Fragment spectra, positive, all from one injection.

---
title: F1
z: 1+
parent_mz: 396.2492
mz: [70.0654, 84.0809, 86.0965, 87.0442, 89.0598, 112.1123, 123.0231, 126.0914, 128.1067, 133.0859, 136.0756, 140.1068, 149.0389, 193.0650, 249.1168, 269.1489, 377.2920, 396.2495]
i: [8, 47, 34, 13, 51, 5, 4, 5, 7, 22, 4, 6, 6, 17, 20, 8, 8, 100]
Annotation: Low-mass fragments fit 126.0914 C7H12NO+, 112.1123 C7H14N+, 89.0598 C4H9O2+, 87.0442 C4H7O2+, 86.0965 C5H12N+, 84.0809 C5H10N+, 70.0654 C4H8N+. Possible markers: 89.0598 (polyethylene glycol unit), 86.0965 (leucine or isoleucine immonium), 84.0809 (lysine or pipecolate immonium). Ranked ion formulas (unconfirmed): C20H34N3O5+ 0.44. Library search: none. tR 165 s.

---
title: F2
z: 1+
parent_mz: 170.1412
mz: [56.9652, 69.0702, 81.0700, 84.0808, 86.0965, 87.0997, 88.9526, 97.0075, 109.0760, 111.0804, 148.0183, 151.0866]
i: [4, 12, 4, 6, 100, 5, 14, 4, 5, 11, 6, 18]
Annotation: Low-mass fragments fit 111.0804 C7H11O+, 109.0760 C6H9N2+. No confident formula. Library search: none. tR 179 s.

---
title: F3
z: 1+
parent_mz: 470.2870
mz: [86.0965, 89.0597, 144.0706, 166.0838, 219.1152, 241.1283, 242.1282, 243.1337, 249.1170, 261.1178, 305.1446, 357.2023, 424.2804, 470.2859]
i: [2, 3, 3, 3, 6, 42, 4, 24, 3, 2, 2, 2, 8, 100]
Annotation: Precursor loses CH2O2 to 424.2804. Low-mass fragments fit 89.0597 C4H9O2+. No confident formula. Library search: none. tR 164 s.

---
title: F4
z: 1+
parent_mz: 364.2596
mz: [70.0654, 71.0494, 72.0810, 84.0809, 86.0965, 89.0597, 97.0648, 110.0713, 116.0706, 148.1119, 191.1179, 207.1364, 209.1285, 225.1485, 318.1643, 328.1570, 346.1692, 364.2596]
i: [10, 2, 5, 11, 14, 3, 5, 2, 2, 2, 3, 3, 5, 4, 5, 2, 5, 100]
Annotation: Low-mass fragments fit 148.1119 C10H14N+, 116.0706 C5H10NO2+, 110.0713 C5H8N3+, 97.0648 C6H9O+, 89.0597 C4H9O2+, 86.0965 C5H12N+, 84.0809 C5H10N+, 72.0810 C4H10N+, 71.0494 C4H7O+, 70.0654 C4H8N+. Possible markers: 110.0713 (histidine immonium), 89.0597 (polyethylene glycol unit), 86.0965 (leucine or isoleucine immonium). Ranked ion formulas (unconfirmed): C20H34N3O3+ 0.34. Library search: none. tR 169 s.

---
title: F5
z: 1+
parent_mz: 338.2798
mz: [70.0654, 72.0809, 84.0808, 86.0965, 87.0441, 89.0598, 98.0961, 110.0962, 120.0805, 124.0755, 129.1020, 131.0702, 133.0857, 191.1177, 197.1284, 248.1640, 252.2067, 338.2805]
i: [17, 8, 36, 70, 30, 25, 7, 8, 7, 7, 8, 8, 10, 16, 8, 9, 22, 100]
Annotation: Ion formula probably C19H36N3O2+. tR 164 s.
Peak assignments: 70.0654 C4H8N+; 72.0809 C4H10N+; 84.0808 C5H10N+; 86.0965 C5H12N+; 87.0441 C4H7O2+; 98.0961 C6H12N+; 110.0962 C7H12N+; 120.0805 C8H10N+; 124.0755 C7H10NO+; 129.1020 C6H13N2O+; 197.1284 C10H17N2O2+; 252.2067 C14H26N3O+ loss of C5H10O; 338.2805 C19H36N3O2+ precursor

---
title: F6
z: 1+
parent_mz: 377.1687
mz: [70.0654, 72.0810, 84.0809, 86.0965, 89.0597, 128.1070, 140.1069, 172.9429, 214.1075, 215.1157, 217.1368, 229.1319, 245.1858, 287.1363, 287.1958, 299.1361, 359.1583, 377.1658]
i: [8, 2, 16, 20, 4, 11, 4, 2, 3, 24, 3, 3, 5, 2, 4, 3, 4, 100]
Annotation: Precursor loses H2O to 359.1583, C6H10O5 to 215.1157. Low-mass fragments fit 140.1069 C8H14NO+, 128.1070 C7H14NO+, 89.0597 C4H9O2+, 86.0965 C5H12N+, 84.0809 C5H10N+, 72.0810 C4H10N+, 70.0654 C4H8N+. Possible markers: 89.0597 (polyethylene glycol unit), 86.0965 (leucine or isoleucine immonium), 84.0809 (lysine or pipecolate immonium). No confident formula. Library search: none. tR 185 s.

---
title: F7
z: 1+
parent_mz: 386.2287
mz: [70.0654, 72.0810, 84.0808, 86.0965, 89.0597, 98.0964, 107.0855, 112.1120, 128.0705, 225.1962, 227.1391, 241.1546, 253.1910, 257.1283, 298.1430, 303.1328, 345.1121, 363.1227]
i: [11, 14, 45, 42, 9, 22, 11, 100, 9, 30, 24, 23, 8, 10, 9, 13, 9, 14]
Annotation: C18H32N3O6+; most likely C18H31N3O6 as [M+H]+. No structure assigned. A better scan would help confirm this. tR 185 s.
Peak assignments: 70.0654 C4H8N+; 72.0810 C4H10N+; 84.0808 C5H10N+; 86.0965 C5H12N+; 89.0597 C4H9O2+; 98.0964 C6H12N+; 107.0855 C8H11+; 112.1120 C7H14N+; 128.0705 C6H10NO2+; 225.1962 C13H25N2O+; 227.1391 C11H19N2O3+; 241.1546 C12H21N2O3+; 253.1910 C14H25N2O2+; 257.1283 C15H17N2O2+

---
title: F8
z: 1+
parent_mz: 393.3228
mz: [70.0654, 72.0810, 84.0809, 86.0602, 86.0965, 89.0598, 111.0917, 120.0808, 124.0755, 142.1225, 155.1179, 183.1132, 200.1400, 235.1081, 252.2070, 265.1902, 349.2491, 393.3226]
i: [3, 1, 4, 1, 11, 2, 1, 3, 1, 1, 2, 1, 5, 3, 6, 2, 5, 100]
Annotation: Low-mass fragments fit 155.1179 C8H15N2O+, 120.0808 C8H10N+, 111.0917 C6H11N2+, 89.0598 C4H9O2+, 86.0965 C5H12N+, 86.0602 C4H8NO+, 84.0809 C5H10N+, 72.0810 C4H10N+, 70.0654 C4H8N+. Possible markers: 120.0808 (phenylalanine immonium), 89.0598 (polyethylene glycol unit), 86.0965 (leucine or isoleucine immonium). No confident formula. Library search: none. tR 176 s.

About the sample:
Sample origin: Homo sapiens
Acquired on: Q Exactive
Study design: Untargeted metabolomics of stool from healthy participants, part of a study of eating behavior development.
Run details: extract: ethanol-water (9:1); method: C18 RP-UHPLC, Q Exactive, positive mode; clinical group: healthy; material: stool
Dataset: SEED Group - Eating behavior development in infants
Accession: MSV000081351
